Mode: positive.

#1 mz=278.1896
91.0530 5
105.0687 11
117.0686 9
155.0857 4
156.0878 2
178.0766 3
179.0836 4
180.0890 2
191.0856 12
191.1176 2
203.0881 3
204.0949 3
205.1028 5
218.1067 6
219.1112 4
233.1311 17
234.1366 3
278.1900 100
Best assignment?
Ion formula C20H24N+; adduct and structure open. This scan alone may not settle the call. Observed at 254 s.
Assigned peaks: m/z 278.1900 C20H24N+ precursor; m/z 233.1311 C18H17+ loss of C2H7N; m/z 191.0856 C15H11+ loss of C5H13N; m/z 178.0766 C14H10+•; m/z 155.0857 C12H11+ loss of C8H13N; m/z 117.0686 C9H9+ loss of C11H15N; m/z 105.0687 C8H9+ loss of C12H15N; m/z 91.0530 C7H7+ loss of C13H17N

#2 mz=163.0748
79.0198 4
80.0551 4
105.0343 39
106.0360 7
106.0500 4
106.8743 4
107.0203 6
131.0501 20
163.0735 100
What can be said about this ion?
Ranked ion formulas (unconfirmed): C10H11O2+, score 0.78. If C10H11O2+: peaks explained: 131.0501 C9H7O+, 105.0343 C7H5O+. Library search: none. Observed at 256 s.

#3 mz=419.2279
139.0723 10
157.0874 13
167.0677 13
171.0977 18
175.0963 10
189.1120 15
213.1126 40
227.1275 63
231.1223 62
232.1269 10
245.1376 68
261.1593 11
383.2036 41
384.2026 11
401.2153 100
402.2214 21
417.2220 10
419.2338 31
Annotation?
Tentative composition C20H35O9+. Observed at 255 s.
Assigned peaks: m/z 401.2153 C20H33O8+ loss of H2O; m/z 383.2036 C20H31O7+ loss of 2 H2O; m/z 245.1376 C12H21O5+ loss of C8H14O4; m/z 231.1223 C11H19O5+ loss of C9H16O4; m/z 227.1275 C12H19O4+ loss of C8H16O5; m/z 213.1126 C11H17O4+; m/z 189.1120 C9H17O4+; m/z 175.0963 C8H15O4+

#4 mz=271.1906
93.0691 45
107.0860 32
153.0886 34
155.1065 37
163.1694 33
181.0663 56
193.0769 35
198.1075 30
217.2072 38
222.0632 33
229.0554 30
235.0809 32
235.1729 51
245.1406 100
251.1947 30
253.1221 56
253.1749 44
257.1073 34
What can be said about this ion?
Tentative composition C15H27O4+. Much of the strong signal is not assigned to this ion. Observed at 268 s.

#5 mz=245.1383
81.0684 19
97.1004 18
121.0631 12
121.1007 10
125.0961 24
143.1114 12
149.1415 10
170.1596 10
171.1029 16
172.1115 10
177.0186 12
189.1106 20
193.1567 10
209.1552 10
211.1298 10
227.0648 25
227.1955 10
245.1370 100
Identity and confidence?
Tentative composition C12H21O5+. This scan alone may not settle the call. Observed at 268 s.

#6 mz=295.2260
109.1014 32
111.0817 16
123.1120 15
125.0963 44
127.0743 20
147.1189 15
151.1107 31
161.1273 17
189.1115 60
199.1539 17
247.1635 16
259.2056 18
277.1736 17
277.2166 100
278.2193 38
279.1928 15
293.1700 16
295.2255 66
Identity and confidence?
Ion formula C18H31O3+; adduct and structure open. Observed at 260 s.

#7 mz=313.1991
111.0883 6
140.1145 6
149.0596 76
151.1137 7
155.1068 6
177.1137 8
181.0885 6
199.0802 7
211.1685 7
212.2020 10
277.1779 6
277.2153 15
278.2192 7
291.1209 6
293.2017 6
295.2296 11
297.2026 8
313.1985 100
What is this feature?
Tentative composition C15H30NaO5+. This ion alone may not settle the call. Observed at 258 s.

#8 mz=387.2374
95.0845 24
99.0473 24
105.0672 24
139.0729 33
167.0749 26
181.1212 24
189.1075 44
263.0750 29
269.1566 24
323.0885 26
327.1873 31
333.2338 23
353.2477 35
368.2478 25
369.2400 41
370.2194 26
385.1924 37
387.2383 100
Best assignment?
Tentative composition C20H35O7+. This scan alone may not settle the call. Much of the strong signal is not assigned to this ion. Observed at 264 s.

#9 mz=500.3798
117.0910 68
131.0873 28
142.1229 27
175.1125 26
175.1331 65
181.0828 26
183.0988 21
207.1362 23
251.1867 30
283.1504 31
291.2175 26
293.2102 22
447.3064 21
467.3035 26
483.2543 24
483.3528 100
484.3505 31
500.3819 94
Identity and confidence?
Ion formula C24H54NO9+; adduct and structure open. This scan alone may not settle the call. Observed at 274 s.

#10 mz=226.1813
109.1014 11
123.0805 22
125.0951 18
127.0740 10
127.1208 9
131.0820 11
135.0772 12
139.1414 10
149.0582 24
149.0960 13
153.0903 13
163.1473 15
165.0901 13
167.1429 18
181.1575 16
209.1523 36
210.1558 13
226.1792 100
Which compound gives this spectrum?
Tentative composition C13H24NO2+. Observed at 256 s.

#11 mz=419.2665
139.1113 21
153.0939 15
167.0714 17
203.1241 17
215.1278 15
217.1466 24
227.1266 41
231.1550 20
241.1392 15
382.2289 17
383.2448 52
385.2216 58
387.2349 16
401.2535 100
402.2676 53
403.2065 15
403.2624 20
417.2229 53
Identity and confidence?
Precursor loses H2O to 401.2535, 2 H2O to 383.2448. Formula: undetermined. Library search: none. Observed at 278 s.

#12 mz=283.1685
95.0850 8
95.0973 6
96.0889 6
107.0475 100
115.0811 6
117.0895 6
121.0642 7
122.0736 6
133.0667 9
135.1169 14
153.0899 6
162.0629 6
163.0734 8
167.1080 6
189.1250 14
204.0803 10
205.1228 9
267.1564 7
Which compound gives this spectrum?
Ion formula C19H23O2+; adduct and structure open. This scan alone may not settle the call. Much of the strong signal is not assigned to this ion. Observed at 273 s.

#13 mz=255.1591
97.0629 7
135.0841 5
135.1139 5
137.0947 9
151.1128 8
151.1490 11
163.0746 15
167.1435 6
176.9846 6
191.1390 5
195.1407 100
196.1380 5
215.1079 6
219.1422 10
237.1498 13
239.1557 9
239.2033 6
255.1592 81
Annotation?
Likely formula C14H22O4 ([M+H]+, ion C14H23O4+). Much of the strong signal is not assigned to this ion. Observed at 278 s.

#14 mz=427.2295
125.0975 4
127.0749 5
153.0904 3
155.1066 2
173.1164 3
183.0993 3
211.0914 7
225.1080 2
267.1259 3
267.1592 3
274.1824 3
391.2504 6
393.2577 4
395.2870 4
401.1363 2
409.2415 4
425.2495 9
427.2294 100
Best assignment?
Tentative composition C21H34F2NaO5+. This ion alone may not settle the call. Observed at 259 s.

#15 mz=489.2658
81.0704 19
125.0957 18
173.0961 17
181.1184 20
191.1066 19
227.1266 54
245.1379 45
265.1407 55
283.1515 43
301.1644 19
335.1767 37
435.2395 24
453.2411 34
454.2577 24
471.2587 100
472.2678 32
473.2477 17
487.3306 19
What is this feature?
Tentative composition C24H41O10+. This scan alone may not settle the call. Observed at 267 s.
Assigned peaks: m/z 472.2678 C24H40O9+•; m/z 471.2587 C24H39O9+ loss of H2O; m/z 454.2577 C24H38O8+•; m/z 435.2395 C24H35O7+ loss of 3 H2O; m/z 301.1644 C15H25O6+ loss of C9H16O4; m/z 283.1515 C15H23O5+; m/z 245.1379 C12H21O5+; m/z 227.1266 C12H19O4+; m/z 191.1066 C12H15O2+; m/z 173.0961 C12H13O+; m/z 125.0957 C8H13O+; m/z 81.0704 C6H9+

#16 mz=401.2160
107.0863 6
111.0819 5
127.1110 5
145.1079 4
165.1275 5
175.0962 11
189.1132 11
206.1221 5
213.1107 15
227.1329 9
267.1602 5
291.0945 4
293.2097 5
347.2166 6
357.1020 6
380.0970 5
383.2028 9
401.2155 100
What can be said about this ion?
Tentative composition C20H33O8+. Observed at 257 s.

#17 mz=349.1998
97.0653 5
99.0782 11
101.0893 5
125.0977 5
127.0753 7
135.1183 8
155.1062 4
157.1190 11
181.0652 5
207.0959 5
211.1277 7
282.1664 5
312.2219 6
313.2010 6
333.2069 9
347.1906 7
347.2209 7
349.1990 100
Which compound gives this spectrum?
Tentative composition C20H29O5+. This scan alone may not settle the call. Observed at 252 s.

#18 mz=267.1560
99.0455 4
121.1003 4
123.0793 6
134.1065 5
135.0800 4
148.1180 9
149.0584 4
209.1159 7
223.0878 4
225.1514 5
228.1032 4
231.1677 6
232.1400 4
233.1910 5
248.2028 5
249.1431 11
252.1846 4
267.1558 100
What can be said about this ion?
Tentative composition C13H24NaO4+. This scan alone may not settle the call. Observed at 263 s.

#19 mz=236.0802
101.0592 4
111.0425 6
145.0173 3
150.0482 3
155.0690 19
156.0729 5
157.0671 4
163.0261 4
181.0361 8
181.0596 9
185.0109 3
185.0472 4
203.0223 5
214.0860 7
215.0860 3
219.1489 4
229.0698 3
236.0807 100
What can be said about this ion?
Precursor loses C3H9NO2 to 145.0173. Formula: undetermined. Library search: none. Observed at 254 s.

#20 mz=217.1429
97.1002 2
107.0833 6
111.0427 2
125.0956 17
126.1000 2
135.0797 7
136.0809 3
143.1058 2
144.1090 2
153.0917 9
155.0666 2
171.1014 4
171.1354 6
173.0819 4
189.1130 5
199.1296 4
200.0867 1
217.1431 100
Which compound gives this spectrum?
Likely formula C11H20O4 ([M+H]+, ion C11H21O4+). This scan alone may not settle the call. Observed at 266 s.
Assigned peaks: m/z 217.1431 C11H21O4+ precursor; m/z 189.1130 C9H17O4+ loss of C2H4; m/z 171.1014 C9H15O3+ loss of C2H6O; m/z 153.0917 C9H13O2+ loss of C2H8O2; m/z 143.1058 C8H15O2+ loss of C3H6O2; m/z 135.0797 C9H11O+ loss of C2H10O3; m/z 125.0956 C8H13O+ loss of C3H8O3; m/z 111.0427 C6H7O2+ loss of C5H14O2; m/z 97.1002 C7H13+ loss of C4H8O4
Structure candidates for C11H20O4 [M+H]+, most likely first: azelaic acid monoethyl ester, CCOC(=O)CCCCCCCC(=O)O 49%; Undecanedioic acid, O=C(O)CCCCCCCCCC(=O)O 3%; something else 48%

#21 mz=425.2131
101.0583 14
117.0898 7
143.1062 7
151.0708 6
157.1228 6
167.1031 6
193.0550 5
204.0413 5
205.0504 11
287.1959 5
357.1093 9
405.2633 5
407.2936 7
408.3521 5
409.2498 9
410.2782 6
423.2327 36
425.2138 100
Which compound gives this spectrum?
Low-mass fragments fit 157.1228 C9H17O2+. Formula: undetermined. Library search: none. Observed at 275 s.

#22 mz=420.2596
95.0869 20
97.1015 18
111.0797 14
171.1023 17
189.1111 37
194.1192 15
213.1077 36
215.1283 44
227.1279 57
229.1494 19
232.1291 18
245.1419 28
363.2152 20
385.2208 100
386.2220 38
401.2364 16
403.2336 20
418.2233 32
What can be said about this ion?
Tentative composition C21H34N5O4+. Observed at 272 s.
Assigned peaks: m/z 403.2336 C21H31N4O4+ loss of NH3; m/z 385.2208 C21H29N4O3+ loss of H2O + NH3; m/z 363.2152 C19H29N3O4+•; m/z 245.1419 C15H19NO2+•; m/z 232.1291 C9H18N3O4+ loss of C12H16N2; m/z 189.1111 C9H17O4+; m/z 171.1023 C9H15O3+; m/z 111.0797 C7H11O+; m/z 97.1015 C7H13+

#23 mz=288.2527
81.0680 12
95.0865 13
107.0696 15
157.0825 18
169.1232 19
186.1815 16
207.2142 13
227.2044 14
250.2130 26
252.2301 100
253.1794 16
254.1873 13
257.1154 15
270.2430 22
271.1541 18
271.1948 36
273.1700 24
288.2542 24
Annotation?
Tentative composition C16H34NO3+. Much of the strong signal is not assigned to this ion. Observed at 267 s.

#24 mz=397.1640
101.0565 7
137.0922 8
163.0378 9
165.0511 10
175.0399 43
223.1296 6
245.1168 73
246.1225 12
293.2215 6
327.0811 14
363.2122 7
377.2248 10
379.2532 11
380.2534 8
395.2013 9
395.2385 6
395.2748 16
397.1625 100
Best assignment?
Tentative composition C23H25O6+. Observed at 265 s.
Assigned peaks: m/z 397.1625 C23H25O6+ precursor; m/z 245.1168 C15H17O3+ loss of C8H8O3; m/z 175.0399 C10H7O3+; m/z 163.0378 C9H7O3+

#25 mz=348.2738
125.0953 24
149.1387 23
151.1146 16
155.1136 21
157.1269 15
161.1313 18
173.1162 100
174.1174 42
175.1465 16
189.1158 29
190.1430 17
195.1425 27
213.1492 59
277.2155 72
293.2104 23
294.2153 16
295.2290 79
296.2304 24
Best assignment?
Tentative composition C18H38NO5+. Observed at 261 s.

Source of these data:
Organism listed for the study: Homo sapiens
MS platform: maXis
Preparation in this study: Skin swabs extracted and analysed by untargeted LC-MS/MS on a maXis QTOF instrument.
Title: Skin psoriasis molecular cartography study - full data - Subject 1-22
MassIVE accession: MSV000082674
